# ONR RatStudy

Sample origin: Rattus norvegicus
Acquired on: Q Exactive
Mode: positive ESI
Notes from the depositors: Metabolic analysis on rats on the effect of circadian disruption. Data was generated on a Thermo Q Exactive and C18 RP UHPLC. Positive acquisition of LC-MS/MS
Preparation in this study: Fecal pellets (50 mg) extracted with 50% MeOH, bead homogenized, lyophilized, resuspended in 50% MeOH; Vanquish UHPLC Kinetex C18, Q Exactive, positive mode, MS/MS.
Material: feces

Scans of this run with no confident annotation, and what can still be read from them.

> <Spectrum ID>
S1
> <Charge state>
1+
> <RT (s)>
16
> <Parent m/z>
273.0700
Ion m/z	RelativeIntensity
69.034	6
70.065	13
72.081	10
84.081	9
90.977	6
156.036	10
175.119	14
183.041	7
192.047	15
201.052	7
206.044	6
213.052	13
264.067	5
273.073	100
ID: By mass alone: 84.081 C5H10N+, 72.081 C4H10N+, 70.065 C4H8N+. No formula scored well. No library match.

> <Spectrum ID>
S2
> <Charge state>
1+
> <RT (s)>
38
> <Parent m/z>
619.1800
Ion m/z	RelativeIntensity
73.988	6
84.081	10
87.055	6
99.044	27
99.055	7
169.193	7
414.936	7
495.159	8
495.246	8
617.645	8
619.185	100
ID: By mass alone: 99.055 C4H7N2O+, 87.055 C3H7N2O+, 84.081 C5H10N+. No formula scored well. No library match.

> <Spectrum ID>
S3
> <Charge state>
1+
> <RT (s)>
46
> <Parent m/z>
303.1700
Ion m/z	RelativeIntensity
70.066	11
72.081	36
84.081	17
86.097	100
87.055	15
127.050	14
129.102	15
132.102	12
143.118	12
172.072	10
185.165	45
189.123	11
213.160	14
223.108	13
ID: By mass alone: 87.055 C3H7N2O+, 86.097 C5H12N+, 84.081 C5H10N+, 72.081 C4H10N+, 70.066 C4H8N+. Ranked ion formulas (unconfirmed): C17H23N2O3+ 0.41. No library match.

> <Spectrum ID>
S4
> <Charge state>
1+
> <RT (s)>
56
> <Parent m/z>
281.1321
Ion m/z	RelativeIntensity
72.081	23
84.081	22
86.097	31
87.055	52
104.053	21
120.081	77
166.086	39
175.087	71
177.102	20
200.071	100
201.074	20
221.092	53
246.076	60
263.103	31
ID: Likely asparaginyl-phenylalanine, NC(=O)CC(N)C(=O)NC(Cc1ccccc1)C(=O)O or a close isomer (C13H17N3O4, [M+H]+). The selected precursor is its M+1 isotope peak.

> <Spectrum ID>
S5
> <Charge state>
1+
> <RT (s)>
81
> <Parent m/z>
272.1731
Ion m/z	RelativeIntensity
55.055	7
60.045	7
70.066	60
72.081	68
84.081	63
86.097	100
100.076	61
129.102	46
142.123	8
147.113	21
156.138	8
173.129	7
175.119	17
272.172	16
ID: By mass alone: 142.123 C8H16NO+, 86.097 C5H12N+, 84.081 C5H10N+, 72.081 C4H10N+, 70.066 C4H8N+, 60.045 C2H6NO+, 55.055 C4H7+. No formula scored well. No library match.

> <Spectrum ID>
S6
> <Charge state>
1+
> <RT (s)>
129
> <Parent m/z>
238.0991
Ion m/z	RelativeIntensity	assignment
70.065	36	C4H8N+ (loss of C9H9ClO)
72.081	66	C4H10N+ (loss of C9H7ClO)
84.081	67	C5H10N+ (loss of C8H7ClO)
86.097	96	C5H12N+ (loss of C8H5ClO)
89.060	43
105.034	42	C7H5O+ (loss of C6H12ClN)
120.081	32	C8H10N+ (loss of C5H7ClO)
125.015	69	C7H6Cl+ (loss of C6H11NO)
129.102	62
144.081	40	C10H10N+ (loss of C3H7ClO)
207.057	52	C12H12ClO+ (loss of CH5N)
216.032	35
220.089	55	C13H15ClN+ (loss of H2O)
238.099	100	C13H17ClNO+ precursor
ID: C13H17ClNO+; most likely C13H16ClNO as [M+H]+. No structure assigned.
Chance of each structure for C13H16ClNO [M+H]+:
Ketamine, CNC1(c2ccccc2Cl)CCCCC1=O: 0.36
1-(2-chlorophenyl)-2-methyliminocyclohexan-1-ol, CN=C1CCCCC1(O)c1ccccc1Cl: 0.11
none of these: 0.53

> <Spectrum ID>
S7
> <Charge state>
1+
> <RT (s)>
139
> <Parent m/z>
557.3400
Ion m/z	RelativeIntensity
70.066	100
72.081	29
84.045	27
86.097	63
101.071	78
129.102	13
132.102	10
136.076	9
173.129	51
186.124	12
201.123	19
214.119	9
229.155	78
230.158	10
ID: By mass alone: 101.071 C4H9N2O+, 86.097 C5H12N+, 84.045 C4H6NO+, 72.081 C4H10N+, 70.066 C4H8N+. No formula scored well. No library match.

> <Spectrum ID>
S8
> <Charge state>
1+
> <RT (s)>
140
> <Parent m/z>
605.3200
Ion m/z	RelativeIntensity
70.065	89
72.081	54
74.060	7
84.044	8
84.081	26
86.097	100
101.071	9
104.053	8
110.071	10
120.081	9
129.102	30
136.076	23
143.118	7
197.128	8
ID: By mass alone: 120.081 C8H10N+, 101.071 C4H9N2O+, 86.097 C5H12N+, 84.081 C5H10N+, 84.044 C4H6NO+, 74.060 C3H8NO+, 72.081 C4H10N+, 70.065 C4H8N+. No formula scored well. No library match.

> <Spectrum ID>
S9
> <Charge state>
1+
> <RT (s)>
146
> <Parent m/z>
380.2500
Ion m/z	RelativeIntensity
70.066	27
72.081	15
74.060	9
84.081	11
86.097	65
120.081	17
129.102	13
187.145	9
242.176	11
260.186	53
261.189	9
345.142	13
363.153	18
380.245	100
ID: By mass alone: 120.081 C8H10N+, 86.097 C5H12N+, 84.081 C5H10N+, 74.060 C3H8NO+, 72.081 C4H10N+, 70.066 C4H8N+. No formula scored well. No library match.

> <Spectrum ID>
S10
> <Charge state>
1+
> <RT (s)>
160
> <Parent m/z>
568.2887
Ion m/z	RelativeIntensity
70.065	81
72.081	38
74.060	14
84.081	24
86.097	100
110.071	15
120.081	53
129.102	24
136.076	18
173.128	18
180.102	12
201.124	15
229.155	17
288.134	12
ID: By mass alone: 120.081 C8H10N+, 86.097 C5H12N+, 84.081 C5H10N+, 74.060 C3H8NO+, 72.081 C4H10N+, 70.065 C4H8N+. No formula scored well. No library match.

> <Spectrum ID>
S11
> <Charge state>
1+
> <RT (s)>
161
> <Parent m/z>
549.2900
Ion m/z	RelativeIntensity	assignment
70.066	69	C4H8N+
72.081	69	C4H10N+
84.081	20	C5H10N+
86.097	100	C5H12N+
89.060	18
116.071	18	C5H10NO2+
120.081	38	C8H10N+
129.102	20	C6H13N2O+
133.086	17
146.082	17	C6H12NO3+
166.086	13	C9H12NO2+
180.102	14	C10H14NO2+
259.165	14	C12H23N2O4+
263.140	30	C14H19N2O3+
ID: Tentative composition C27H41N4O8+.

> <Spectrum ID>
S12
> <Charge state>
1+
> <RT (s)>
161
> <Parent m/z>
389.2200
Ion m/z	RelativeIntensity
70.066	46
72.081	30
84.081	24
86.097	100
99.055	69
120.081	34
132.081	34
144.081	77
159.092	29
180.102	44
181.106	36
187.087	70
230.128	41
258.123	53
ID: By mass alone: 144.081 C10H10N+, 132.081 C9H10N+, 120.081 C8H10N+, 99.055 C4H7N2O+, 86.097 C5H12N+, 84.081 C5H10N+, 72.081 C4H10N+, 70.066 C4H8N+. No formula scored well. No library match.

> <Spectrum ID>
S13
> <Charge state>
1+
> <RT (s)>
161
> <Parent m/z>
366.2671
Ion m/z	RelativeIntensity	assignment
70.065	14	C4H8N+
86.097	24	C5H12N+
91.054	14	C7H7+
95.086	15	C7H11+
105.070	13	C8H9+
161.060	13	C10H9O2+
225.164	19
243.174	32
289.179	87	C18H25O3+ (loss of C3H11NO)
303.194	13	C19H27O3+ (loss of C2H9NO)
330.244	12	C21H32NO2+ (loss of 2 H2O)
348.254	21	C21H34NO3+ (loss of H2O)
349.203	23
366.266	100	C21H36NO4+ precursor
ID: Tentative composition C21H36NO4+.

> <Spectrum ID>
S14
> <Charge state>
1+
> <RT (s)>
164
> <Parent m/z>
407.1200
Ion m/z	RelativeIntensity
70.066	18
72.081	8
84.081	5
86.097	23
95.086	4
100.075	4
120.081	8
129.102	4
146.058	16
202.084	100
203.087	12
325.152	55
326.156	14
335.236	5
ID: By mass alone: 120.081 C8H10N+, 86.097 C5H12N+, 72.081 C4H10N+, 70.066 C4H8N+. No formula scored well. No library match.

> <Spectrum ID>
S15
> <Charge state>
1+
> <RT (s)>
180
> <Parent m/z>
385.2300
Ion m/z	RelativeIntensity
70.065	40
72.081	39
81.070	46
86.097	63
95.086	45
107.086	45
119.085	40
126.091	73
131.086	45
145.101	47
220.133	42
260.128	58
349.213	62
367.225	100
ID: By mass alone: 145.101 C11H13+, 131.086 C10H11+, 119.085 C9H11+, 107.086 C8H11+, 95.086 C7H11+, 86.097 C5H12N+, 81.070 C6H9+, 72.081 C4H10N+, 70.065 C4H8N+. No formula scored well. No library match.

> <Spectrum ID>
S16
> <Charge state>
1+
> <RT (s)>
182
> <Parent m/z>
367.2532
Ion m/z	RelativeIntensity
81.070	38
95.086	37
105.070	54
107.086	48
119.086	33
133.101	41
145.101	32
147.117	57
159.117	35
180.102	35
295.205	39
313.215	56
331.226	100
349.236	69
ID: By mass alone: 159.117 C12H15+, 147.117 C11H15+, 145.101 C11H13+, 133.101 C10H13+, 119.086 C9H11+, 107.086 C8H11+, 105.070 C8H9+, 95.086 C7H11+, 81.070 C6H9+. No formula scored well. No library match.

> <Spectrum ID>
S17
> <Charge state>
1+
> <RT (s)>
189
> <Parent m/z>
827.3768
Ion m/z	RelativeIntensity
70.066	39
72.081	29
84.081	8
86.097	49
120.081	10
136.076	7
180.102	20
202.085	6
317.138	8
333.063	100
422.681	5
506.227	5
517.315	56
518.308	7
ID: By mass alone: 136.076 C8H10NO+, 120.081 C8H10N+, 86.097 C5H12N+, 84.081 C5H10N+, 72.081 C4H10N+, 70.066 C4H8N+. No formula scored well. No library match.

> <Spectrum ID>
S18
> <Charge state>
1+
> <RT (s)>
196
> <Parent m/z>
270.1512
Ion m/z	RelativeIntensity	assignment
91.054	13	C7H7+ (loss of C7H17NO2S)
95.086	14	C7H11+ (loss of C7H13NO2S)
105.070	22	C8H9+ (loss of C6H15NO2S)
119.086	18	C9H11+ (loss of C5H13NO2S)
131.086	22	C10H11+ (loss of C4H13NO2S)
133.101	64	C10H13+ (loss of C4H11NO2S)
145.101	14	C11H13+ (loss of C3H11NO2S)
147.117	33	C11H15+ (loss of C3H9NO2S)
165.073	54	C10H13S+ (loss of C4H11NO2)
225.095	100	C12H17O2S+ (loss of C2H7N)
226.098	15
230.106	16
239.112	14	C13H19O2S+ (loss of CH5N)
253.124	13
ID: C14H24NO2S+; most likely C14H20O2S as [M+NH4]+. No structure assigned.

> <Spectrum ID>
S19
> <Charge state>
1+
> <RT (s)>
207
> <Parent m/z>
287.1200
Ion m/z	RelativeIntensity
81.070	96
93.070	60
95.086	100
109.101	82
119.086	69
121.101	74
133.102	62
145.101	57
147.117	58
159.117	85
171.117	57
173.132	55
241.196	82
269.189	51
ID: By mass alone: 173.132 C13H17+, 171.117 C13H15+, 159.117 C12H15+, 147.117 C11H15+, 145.101 C11H13+, 133.102 C10H13+, 121.101 C9H13+, 119.086 C9H11+, 109.101 C8H13+, 95.086 C7H11+, 93.070 C7H9+, 81.070 C6H9+. No formula scored well. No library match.

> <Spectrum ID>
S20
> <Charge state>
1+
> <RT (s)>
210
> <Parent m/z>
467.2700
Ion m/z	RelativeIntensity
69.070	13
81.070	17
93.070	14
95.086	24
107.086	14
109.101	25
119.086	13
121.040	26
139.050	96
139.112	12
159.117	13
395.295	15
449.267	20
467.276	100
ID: By mass alone: 159.117 C12H15+, 119.086 C9H11+, 109.101 C8H13+, 107.086 C8H11+, 95.086 C7H11+, 93.070 C7H9+, 81.070 C6H9+, 69.070 C5H9+. Ranked ion formulas (unconfirmed): C31H35N2O2+ 0.14. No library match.

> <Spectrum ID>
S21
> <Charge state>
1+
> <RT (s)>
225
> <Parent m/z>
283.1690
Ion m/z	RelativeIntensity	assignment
81.070	19	C6H9+
93.070	19	C7H9+ (loss of C12H14O2)
95.086	22	C7H11+ (loss of C12H12O2)
119.086	16	C9H11+ (loss of C10H12O2)
131.086	92	C10H11+ (loss of C9H12O2)
181.102	23	C14H13+ (loss of C5H10O2)
214.112	40
222.140	28	C17H18+•
223.117	73
232.122	69
237.164	66	C18H21+ (loss of CH2O2)
238.167	16
241.128	49
283.169	100	C19H23O2+ precursor
ID: Ion formula C19H23O2+; adduct and structure open. This scan alone may not settle the call.

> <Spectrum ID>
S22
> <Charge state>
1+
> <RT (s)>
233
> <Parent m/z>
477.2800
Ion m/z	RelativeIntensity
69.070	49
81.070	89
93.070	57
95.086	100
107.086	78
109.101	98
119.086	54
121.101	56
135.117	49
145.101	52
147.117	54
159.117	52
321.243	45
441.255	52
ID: By mass alone: 159.117 C12H15+, 147.117 C11H15+, 145.101 C11H13+, 135.117 C10H15+, 121.101 C9H13+, 119.086 C9H11+, 109.101 C8H13+, 107.086 C8H11+, 95.086 C7H11+, 93.070 C7H9+, 81.070 C6H9+, 69.070 C5H9+. Ranked ion formulas (unconfirmed): C22H41N2O9+ 0.31; C26H41N2O4S+ 0.11. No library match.

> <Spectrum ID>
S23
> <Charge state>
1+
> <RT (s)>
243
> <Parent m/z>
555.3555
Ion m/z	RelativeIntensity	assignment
81.070	47	C6H9+
85.029	12	C4H5O2+
95.086	12	C7H11+
107.086	10	C8H11+
109.101	10	C8H13+
121.101	12	C9H13+
135.117	18	C10H15+
147.117	10	C11H15+
149.132	9	C11H17+
161.133	24	C12H17+
175.149	11	C13H19+
221.154	11	C14H21O2+
357.279	100	C24H37O2+ (loss of C6H14O7)
358.283	26
ID: C30H51O9+; most likely C30H50O9 as [M+H]+. No structure assigned. This scan alone may not settle the call.
Chance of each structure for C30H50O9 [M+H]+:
CC(CCC(=O)O)C1CCC2C3CC(OC4OC(CO)C(O)C(O)C4O)C4CC(O)CCC4(C)C3CCC12C: 0.08
CC(CCC(=O)O)C1CCC2C3CCC4CC(OC5OC(CO)C(O)C(O)C5O)CCC4(C)C3CC(O)C12C: 0.04
none of these: 0.88

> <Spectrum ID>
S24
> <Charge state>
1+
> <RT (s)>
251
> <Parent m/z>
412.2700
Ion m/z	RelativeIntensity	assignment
81.070	100	C6H9+
93.070	58	C7H9+
95.086	95	C7H11+
107.086	81	C8H11+
109.101	68	C8H13+
121.101	56	C9H13+
145.101	62	C11H13+
157.101	59	C12H13+
159.117	95	C12H15+
161.133	61	C12H17+
255.211	59	C19H27+ (loss of C3H11NO6)
269.190	53	C19H25O+ (loss of C3H13NO5)
294.242	74	C18H32NO2+ (loss of C4H6O4)
395.298	99
ID: Tentative composition C22H38NO6+.

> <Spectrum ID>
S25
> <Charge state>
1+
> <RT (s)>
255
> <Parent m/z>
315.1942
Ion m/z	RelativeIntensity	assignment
147.081	100	C10H11O+ (loss of C10H16O2)
148.084	11
161.096	3
163.112	5	C11H15O+ (loss of C9H12O2)
187.112	7	C13H15O+ (loss of C7H12O2)
269.190	6	C19H25O+ (loss of CH2O2)
315.195	18	C20H27O3+ precursor
ID: C20H27O3+; most likely C20H26O3 as [M+H]+. No structure assigned.
Chance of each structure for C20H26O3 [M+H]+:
CC(C)c1ccc2c(c1)C(=O)CC1C(C)(C(=O)O)CCCC21C: 0.31
C=C(C)c1ccc2c(c1)CCC1C(C)(CCCC1(C)C(=O)O)O2: 0.04
12-Oxograndiflorenic acid, C=C1CC23CCC4C(C)(C(=O)O)CCCC4(C)C2=CC(=O)C1C3: 0.03
none of these: 0.62

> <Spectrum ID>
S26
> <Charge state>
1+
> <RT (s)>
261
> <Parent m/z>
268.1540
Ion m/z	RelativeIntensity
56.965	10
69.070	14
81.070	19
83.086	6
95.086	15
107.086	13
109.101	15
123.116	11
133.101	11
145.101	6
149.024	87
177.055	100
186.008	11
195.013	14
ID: Tentative composition C14H22NO4+. Much of the strong signal is not assigned to this ion.

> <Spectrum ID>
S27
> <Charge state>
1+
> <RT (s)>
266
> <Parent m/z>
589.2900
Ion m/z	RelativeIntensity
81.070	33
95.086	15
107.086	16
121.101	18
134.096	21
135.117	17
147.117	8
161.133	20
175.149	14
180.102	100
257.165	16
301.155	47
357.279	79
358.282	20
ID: By mass alone: 161.133 C12H17+, 147.117 C11H15+, 135.117 C10H15+, 134.096 C9H12N+, 121.101 C9H13+, 107.086 C8H11+, 95.086 C7H11+, 81.070 C6H9+. No formula scored well. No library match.

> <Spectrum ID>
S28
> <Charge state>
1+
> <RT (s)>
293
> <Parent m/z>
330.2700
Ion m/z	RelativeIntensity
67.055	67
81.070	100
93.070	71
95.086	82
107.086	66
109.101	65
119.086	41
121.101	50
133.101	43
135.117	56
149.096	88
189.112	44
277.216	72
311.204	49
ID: By mass alone: 121.101 C9H13+, 119.086 C9H11+, 109.101 C8H13+, 107.086 C8H11+, 95.086 C7H11+, 93.070 C7H9+, 81.070 C6H9+, 67.055 C5H7+. No formula scored well. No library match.

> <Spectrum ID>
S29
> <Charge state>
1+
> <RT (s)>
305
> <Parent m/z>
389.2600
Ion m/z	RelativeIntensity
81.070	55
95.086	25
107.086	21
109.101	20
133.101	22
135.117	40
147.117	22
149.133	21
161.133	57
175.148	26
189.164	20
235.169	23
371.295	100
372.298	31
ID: By mass alone: 161.133 C12H17+, 149.133 C11H17+, 147.117 C11H15+, 135.117 C10H15+, 133.101 C10H13+, 109.101 C8H13+, 107.086 C8H11+, 95.086 C7H11+, 81.070 C6H9+. No formula scored well. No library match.
